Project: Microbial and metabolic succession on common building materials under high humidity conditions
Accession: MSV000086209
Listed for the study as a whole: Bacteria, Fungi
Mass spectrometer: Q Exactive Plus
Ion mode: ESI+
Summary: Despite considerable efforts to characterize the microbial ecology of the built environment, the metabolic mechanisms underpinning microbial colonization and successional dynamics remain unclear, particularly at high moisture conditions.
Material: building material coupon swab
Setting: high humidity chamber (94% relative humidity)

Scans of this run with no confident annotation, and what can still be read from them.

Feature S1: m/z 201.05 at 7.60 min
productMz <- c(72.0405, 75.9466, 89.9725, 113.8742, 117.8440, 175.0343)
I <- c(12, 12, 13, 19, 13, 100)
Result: No confident match or formula.

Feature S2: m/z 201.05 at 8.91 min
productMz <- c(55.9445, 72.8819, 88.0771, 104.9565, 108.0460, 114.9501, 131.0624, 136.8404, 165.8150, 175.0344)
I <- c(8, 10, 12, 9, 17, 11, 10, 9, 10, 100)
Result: No confident match or formula.

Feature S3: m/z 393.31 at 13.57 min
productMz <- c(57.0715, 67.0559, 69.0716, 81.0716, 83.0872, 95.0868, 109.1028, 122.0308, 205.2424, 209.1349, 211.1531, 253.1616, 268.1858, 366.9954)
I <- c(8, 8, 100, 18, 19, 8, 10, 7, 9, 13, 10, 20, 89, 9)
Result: Reads as siloxane background ion. A better scan would help confirm this.

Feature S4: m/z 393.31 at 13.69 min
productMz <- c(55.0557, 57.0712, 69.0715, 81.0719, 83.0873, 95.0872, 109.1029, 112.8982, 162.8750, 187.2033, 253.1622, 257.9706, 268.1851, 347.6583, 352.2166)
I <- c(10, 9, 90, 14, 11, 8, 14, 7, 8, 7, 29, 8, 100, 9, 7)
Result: Reads as siloxane background ion. A better scan would help confirm this.

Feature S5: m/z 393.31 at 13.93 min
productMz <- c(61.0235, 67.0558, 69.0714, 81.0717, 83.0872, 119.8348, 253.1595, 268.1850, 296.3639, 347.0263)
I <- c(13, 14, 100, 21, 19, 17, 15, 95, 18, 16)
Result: Reads as siloxane background ion. A better scan would help confirm this.

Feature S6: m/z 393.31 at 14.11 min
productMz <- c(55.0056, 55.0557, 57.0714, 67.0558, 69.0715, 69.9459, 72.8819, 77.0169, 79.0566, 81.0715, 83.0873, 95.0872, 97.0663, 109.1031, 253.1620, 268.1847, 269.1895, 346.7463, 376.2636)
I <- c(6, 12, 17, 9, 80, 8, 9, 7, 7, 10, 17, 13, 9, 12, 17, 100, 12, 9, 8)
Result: Reads as siloxane background ion. A better scan would help confirm this.

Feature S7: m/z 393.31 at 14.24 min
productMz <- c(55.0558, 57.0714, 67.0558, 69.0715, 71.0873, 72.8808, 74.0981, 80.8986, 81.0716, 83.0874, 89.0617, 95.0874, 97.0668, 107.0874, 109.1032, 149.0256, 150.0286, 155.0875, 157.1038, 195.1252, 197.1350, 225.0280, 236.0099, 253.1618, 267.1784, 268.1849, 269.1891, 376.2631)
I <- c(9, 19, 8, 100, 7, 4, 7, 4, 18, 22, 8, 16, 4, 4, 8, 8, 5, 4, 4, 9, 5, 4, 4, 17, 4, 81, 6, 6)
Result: Reads as siloxane background ion. A better scan would help confirm this.

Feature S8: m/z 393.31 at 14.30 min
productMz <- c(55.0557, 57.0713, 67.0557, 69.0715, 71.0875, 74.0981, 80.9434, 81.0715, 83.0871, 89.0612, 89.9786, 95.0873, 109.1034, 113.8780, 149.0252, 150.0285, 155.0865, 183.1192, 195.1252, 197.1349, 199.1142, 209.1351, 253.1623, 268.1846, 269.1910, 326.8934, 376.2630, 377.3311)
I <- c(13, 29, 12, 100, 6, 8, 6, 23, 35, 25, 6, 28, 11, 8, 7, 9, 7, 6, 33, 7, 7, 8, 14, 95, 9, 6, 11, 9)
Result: Reads as siloxane background ion. A better scan would help confirm this.

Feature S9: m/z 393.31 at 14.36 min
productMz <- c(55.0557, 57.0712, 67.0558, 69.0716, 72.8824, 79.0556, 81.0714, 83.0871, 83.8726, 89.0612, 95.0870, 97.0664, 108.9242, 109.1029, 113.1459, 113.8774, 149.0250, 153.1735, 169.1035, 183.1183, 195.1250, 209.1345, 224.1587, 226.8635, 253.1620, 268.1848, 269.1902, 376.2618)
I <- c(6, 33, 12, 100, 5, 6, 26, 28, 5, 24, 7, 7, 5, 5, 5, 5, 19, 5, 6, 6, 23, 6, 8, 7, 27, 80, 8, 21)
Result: Reads as siloxane background ion. A better scan would help confirm this.

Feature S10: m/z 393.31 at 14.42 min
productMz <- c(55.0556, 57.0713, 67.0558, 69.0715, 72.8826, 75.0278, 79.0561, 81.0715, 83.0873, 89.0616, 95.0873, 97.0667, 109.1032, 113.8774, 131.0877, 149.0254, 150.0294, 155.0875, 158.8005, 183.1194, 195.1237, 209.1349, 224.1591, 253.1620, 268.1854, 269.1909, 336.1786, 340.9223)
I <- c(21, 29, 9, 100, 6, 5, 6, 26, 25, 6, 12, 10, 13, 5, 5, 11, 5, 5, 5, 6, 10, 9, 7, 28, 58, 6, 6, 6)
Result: Reads as siloxane background ion. A better scan would help confirm this.

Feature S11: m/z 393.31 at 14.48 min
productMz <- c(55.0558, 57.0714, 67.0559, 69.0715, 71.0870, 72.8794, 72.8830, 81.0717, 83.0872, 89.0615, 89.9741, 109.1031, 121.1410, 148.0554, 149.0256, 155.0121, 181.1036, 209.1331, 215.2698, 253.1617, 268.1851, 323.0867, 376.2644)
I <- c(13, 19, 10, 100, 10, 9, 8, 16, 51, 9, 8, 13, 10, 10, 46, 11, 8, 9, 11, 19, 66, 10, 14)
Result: Reads as siloxane background ion. A better scan would help confirm this.

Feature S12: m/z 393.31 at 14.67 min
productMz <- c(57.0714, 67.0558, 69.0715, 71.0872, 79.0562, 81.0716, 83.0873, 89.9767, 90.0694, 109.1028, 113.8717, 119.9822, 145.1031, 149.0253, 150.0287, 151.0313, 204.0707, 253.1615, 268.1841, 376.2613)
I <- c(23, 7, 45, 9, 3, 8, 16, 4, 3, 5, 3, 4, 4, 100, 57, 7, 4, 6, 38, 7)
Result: Reads as siloxane background ion. A better scan would help confirm this.

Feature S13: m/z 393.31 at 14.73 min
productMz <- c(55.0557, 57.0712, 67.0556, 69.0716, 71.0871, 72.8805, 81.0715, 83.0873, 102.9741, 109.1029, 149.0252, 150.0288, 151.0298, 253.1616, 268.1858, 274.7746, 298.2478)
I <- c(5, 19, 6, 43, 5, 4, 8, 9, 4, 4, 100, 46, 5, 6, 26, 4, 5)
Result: Reads as siloxane background ion. A better scan would help confirm this.
